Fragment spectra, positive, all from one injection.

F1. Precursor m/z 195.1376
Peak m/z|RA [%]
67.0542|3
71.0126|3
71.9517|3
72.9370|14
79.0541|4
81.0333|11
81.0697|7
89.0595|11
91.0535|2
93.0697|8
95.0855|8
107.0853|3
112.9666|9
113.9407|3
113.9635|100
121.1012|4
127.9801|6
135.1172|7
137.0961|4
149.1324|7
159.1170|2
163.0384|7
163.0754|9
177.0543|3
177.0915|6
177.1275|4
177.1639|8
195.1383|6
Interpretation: Ion formula C12H19O2+; adduct and structure open. Some main peaks are unassigned, so the spectrum may be mixed. Retention 598 s.

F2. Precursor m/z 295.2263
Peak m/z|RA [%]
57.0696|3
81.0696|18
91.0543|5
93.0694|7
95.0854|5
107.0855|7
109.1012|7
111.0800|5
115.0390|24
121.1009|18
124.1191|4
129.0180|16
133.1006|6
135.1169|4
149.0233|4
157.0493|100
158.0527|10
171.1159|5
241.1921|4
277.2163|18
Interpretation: Ion formula probably C18H31O3+. Some main peaks are unassigned, so the spectrum may be mixed. Retention 607 s.

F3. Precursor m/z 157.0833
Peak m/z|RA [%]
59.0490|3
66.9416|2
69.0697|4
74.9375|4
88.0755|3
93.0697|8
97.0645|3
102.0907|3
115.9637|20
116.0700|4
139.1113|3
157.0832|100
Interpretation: Ion formula probably C6H14NaO3+. This spectrum alone may not be enough to confirm it. Retention 607 s.

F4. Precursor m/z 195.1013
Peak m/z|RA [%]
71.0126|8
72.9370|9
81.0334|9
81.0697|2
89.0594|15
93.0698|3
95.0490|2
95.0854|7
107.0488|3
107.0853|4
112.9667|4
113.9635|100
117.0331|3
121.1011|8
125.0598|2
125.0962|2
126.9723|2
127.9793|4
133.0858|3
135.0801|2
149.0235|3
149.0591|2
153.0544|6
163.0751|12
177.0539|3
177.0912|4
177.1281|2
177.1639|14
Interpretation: C11H15O3+; most likely C11H14O3 as [M+H]+. No structure assigned. Some main peaks are unassigned, so the spectrum may be mixed. Retention 589 s.

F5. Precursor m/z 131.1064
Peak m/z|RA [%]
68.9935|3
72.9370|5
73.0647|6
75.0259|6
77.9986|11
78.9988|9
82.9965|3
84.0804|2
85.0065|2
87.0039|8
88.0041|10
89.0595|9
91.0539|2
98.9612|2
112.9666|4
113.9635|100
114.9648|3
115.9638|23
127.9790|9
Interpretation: Ion formula C7H15O2+; adduct and structure open. Another ion of the same compound would help confirm this. Some main peaks are unassigned, so the spectrum may be mixed. Retention 605 s.

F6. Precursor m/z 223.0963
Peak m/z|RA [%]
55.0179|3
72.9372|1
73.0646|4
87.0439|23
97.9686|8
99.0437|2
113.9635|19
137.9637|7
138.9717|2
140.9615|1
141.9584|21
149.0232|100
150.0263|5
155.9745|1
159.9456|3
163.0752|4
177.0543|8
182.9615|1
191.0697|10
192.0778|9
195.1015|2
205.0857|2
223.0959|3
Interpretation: Tentatively Diethyl phthalate, CCOC(=O)c1ccccc1C(=O)OCC (C12H14O4, [M+H]+). Estimated probability 0.61. Retention 600 s.
Peak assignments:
  223.0959 C12H15O4+ (precursor)
  191.0697 C11H11O3+
  177.0543 C10H9O3+
  149.0232 C8H5O3+
  87.0439 C4H7O2+
Possible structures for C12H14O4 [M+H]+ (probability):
  Diethyl phthalate, CCOC(=O)c1ccccc1C(=O)OCC 0.61
  something else 0.39

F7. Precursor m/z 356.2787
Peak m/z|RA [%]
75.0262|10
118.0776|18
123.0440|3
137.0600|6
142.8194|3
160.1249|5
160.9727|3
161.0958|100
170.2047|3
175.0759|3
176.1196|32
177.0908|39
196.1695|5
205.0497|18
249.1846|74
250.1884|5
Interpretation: Tentatively 1,4-bis(2-tert-butylperoxypropan-2-yl)benzene, CC(C)(C)OOC(C)(C)c1ccc(C(C)(C)OOC(C)(C)C)cc1 (C20H34O4, [M+NH4]+). Estimated probability 0.55. Retention 591 s.
Peak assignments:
  196.1695 C12H22NO+
  177.0908 C11H13O2+
  176.1196 C12H16O+•
  161.0958 C11H13O+
  137.0600 C8H9O2+
  118.0776 C9H10+•
Possible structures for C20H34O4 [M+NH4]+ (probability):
  1,4-bis(2-tert-butylperoxypropan-2-yl)benzene, CC(C)(C)OOC(C)(C)c1ccc(C(C)(C)OOC(C)(C)C)cc1 0.55
  something else 0.45

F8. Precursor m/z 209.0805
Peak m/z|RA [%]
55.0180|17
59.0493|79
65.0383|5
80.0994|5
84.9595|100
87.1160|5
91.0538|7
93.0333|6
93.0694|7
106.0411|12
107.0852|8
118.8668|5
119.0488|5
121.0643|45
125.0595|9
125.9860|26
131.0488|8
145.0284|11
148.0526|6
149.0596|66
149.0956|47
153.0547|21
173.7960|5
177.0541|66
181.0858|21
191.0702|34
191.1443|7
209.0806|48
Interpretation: Ion formula C11H13O4+; adduct and structure open. Estimated probability 1.00. Retention 590 s.
Peak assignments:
  209.0806 C11H13O4+ (precursor)
  191.0702 C11H11O3+
  181.0858 C10H13O3+
  177.0541 C10H9O3+
  153.0547 C8H9O3+
  149.0596 C9H9O2+
  145.0284 C9H5O2+
  131.0488 C9H7O+
  125.0595 C7H9O2+
  121.0643 C8H9O+
  119.0488 C8H7O+
  107.0852 C8H11+
  106.0411 C7H6O+•
  93.0694 C7H9+
  93.0333 C6H5O+
  91.0538 C7H7+
  65.0383 C5H5+
  59.0493 C3H7O+
  55.0180 C3H3O+
Possible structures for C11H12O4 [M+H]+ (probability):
  Sinapaldehyde, COc1cc(C=CC=O)cc(OC)c1O 0.19
  Methyl ferulate, COC(=O)C=Cc1ccc(O)c(OC)c1 0.06
  something else 0.75

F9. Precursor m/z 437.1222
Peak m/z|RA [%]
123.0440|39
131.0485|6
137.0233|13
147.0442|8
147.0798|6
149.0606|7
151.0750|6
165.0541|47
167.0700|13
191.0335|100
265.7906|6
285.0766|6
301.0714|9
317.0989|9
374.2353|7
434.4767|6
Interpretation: Ion formula probably C24H21O8+. Estimated probability 0.63. Retention 601 s.
Peak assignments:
  301.0714 C16H13O6+
  285.0766 C16H13O5+
  191.0335 C10H7O4+
  167.0700 C9H11O3+
  165.0541 C9H9O3+
  151.0750 C9H11O2+
  147.0798 C10H11O+
  147.0442 C9H7O2+
  137.0233 C7H5O3+
  131.0485 C9H7O+
  123.0440 C7H7O2+
Possible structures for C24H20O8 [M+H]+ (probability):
  O=C1CC(c2ccc(O)cc2)c2c(cc(O)c3c2OC(c2ccc(O)c(O)c2)C(O)C3)O1 0.35
  O=C1CC(c2ccc(O)c(O)c2)c2c(cc(O)c3c2OC(c2ccc(O)cc2)C(O)C3)O1 0.11
  O=C1CC(c2ccc(O)c(O)c2)c2ccc3c(c2O1)CC(O)C(c1ccc(O)c(O)c1)O3 0.04
  something else 0.50

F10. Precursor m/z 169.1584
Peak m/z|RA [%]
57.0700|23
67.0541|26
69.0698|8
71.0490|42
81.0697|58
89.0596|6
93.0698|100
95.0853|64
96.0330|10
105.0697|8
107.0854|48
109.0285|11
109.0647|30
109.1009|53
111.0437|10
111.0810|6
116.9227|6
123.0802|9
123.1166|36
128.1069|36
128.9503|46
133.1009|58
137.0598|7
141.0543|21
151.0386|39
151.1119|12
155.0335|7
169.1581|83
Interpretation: C11H21O+; most likely C11H20O as [M+H]+. No structure assigned. Retention 598 s.

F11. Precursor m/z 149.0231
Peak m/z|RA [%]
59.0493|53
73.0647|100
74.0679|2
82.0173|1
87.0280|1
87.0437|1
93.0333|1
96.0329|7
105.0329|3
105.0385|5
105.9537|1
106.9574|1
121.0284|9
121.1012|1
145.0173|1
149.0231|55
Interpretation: Ion formula C8H5O3+; adduct and structure open. May be an in-source fragment. Some main peaks are unassigned, so the spectrum may be mixed. Retention 596 s.

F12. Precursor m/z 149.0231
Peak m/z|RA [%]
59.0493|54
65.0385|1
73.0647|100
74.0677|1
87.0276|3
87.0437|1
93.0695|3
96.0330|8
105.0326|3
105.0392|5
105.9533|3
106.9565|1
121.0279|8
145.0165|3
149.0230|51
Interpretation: Ion formula C8H5O3+; adduct and structure open. May be an in-source fragment. Some main peaks are unassigned, so the spectrum may be mixed. Retention 606 s.

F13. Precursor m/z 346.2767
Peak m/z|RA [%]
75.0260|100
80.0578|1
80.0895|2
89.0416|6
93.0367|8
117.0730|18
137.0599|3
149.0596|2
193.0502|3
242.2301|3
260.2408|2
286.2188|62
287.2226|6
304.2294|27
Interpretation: Precursor loses C3H6 to 304.2294. Candidate ion formulas, none certain: C19H40NO2S+, score 0.37. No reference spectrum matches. Retention 592 s.

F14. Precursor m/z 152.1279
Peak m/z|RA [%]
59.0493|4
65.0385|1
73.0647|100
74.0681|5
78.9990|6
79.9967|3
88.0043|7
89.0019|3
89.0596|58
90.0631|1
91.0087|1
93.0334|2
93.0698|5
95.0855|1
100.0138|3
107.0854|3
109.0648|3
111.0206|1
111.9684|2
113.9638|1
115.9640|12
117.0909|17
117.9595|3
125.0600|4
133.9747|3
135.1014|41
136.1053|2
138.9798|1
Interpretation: Tentatively 2-(2-Ethoxyethoxy)ethanol, CCOCCOCCO (C6H14O3, [M+NH4]+). Estimated probability 0.66. Retention 595 s.
Peak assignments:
  135.1014 C6H15O3+
  117.0909 C6H13O2+
  89.0596 C4H9O2+
  73.0647 C4H9O+
  59.0493 C3H7O+
Possible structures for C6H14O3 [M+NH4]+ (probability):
  2-(2-Ethoxyethoxy)ethanol, CCOCCOCCO 0.66
  something else 0.34

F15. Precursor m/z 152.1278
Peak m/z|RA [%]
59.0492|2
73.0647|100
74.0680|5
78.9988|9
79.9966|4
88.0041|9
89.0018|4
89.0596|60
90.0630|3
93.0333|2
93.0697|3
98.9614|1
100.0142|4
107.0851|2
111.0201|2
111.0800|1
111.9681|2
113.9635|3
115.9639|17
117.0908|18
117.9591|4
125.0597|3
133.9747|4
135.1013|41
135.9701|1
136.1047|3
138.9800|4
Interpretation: Tentatively 2-(2-Ethoxyethoxy)ethanol, CCOCCOCCO (C6H14O3, [M+NH4]+). Class: Organooxygen compounds. Estimated probability 0.67. Retention 605 s.
Peak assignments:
  135.1013 C6H15O3+
  117.0908 C6H13O2+
  89.0596 C4H9O2+
  73.0647 C4H9O+
Possible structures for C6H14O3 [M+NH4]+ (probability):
  2-(2-Ethoxyethoxy)ethanol, CCOCCOCCO 0.67
  something else 0.33

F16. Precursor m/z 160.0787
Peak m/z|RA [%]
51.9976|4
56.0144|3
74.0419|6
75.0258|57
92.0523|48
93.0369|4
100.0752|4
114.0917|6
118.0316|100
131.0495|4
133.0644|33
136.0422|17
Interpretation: Ion formula probably C7H14NOS+. Estimated probability 0.57. Retention 591 s.
Peak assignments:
  118.0316 C4H8NOS+
  114.0917 C6H12NO+
  100.0752 C5H10NO+
  93.0369 C3H9OS+
  92.0523 C3H10NS+
  75.0258 C3H7S+

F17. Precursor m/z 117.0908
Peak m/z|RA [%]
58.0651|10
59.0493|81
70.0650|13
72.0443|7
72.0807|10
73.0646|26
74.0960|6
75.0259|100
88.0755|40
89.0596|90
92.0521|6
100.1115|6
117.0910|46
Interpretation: The ion at 59.0493 would be the monomer if this is a proton-bound dimer. Precursor loses C2H4 to 89.0596. Small ions: 89.0596 C4H9O2+, 88.0755 C4H10NO+, 73.0646 C4H9O+, 72.0807 C4H10N+, 72.0443 C3H6NO+, 70.0650 C4H8N+, 59.0493 C3H7O+, 58.0651 C3H8N+. Possible markers: 89.0596 (polyethylene glycol unit). No formula scored well. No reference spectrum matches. Retention 597 s.

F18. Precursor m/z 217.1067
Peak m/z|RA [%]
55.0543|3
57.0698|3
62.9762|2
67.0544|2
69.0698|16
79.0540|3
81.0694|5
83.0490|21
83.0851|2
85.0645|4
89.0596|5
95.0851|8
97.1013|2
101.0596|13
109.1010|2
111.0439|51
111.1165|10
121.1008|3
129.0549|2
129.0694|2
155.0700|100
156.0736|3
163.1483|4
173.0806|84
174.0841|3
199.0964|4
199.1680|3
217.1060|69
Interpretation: Tentatively Lactone G (AA-DEG), O=C1CCCCC(=O)OCCOCCO1 or a related isomer (C10H16O5, [M+H]+). Estimated probability 0.66. Retention 597 s.
Peak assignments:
  217.1060 C10H17O5+ (precursor)
  173.0806 C8H13O4+
  155.0700 C8H11O3+
  111.1165 C8H15+
  111.0439 C6H7O2+
  101.0596 C5H9O2+
  95.0851 C7H11+
  89.0596 C4H9O2+
  83.0490 C5H7O+
  81.0694 C6H9+
  69.0698 C5H9+
Possible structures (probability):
  Lactone G (AA-DEG), O=C1CCCCC(=O)OCCOCCO1 as [M+H]+ 0.46
  bis(2-hydroxyethyl) hexanedioate, O=C(CCCCC(=O)OCCO)OCCO as [M+H-H2O]+ 0.07
  6-[2-(2-hydroxyethoxy)ethoxy]-6-oxohexanoic acid, O=C(O)CCCCC(=O)OCCOCCO as [M+H-H2O]+ 0.06
  something else 0.41

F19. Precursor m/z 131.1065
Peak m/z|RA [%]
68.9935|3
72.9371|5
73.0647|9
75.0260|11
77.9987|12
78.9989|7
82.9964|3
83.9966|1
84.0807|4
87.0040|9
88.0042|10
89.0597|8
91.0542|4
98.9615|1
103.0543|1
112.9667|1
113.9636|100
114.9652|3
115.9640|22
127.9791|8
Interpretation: Ion formula C7H15O2+; adduct and structure open. Another ion of the same compound would help confirm this. Some main peaks are unassigned, so the spectrum may be mixed. Retention 594 s.

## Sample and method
Listed for the study as a whole: Aspergillaceae sp., Meruliaceae sp.
Acquired on: Q Exactive Plus
Sample: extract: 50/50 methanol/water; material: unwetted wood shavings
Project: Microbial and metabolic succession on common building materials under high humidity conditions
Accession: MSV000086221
